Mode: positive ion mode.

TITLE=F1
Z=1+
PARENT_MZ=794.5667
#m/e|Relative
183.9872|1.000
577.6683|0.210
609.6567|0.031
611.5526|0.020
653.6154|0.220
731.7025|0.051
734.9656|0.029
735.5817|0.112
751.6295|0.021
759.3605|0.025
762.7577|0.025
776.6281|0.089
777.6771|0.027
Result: Best ion formula, uncertain: C45H81NO8P+. It comes off at 50.4 min.

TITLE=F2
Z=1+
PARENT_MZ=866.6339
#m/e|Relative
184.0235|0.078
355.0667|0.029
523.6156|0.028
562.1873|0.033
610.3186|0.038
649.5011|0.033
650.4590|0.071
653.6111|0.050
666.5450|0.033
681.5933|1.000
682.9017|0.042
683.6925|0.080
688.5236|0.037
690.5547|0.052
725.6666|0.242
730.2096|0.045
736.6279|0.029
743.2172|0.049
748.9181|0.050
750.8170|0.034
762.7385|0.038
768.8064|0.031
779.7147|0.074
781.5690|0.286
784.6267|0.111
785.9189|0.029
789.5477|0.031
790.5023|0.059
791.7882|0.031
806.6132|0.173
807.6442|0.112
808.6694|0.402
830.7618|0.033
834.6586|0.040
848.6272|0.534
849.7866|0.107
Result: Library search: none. Formula: undetermined. Losses from the precursor: H2O to 848.6272, C2H4O2 to 806.6132. It comes off at 52.4 min.

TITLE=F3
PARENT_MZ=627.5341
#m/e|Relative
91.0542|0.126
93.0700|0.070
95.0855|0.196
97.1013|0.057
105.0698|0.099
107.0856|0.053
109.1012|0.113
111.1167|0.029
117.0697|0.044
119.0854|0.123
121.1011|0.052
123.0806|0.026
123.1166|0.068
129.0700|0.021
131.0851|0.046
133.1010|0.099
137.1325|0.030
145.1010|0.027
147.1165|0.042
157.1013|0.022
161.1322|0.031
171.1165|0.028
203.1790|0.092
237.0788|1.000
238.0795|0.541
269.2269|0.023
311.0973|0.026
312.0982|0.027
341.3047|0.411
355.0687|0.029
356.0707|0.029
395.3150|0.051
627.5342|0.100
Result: Best ion formula, uncertain: C41H71O4+. It comes off at 50.0 min.

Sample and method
Source: Mus musculus
Acquired on: LTQ Orbitrap Velos Pro
Time: 2 days
Method: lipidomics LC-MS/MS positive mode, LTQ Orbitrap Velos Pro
Material: lung
Dataset: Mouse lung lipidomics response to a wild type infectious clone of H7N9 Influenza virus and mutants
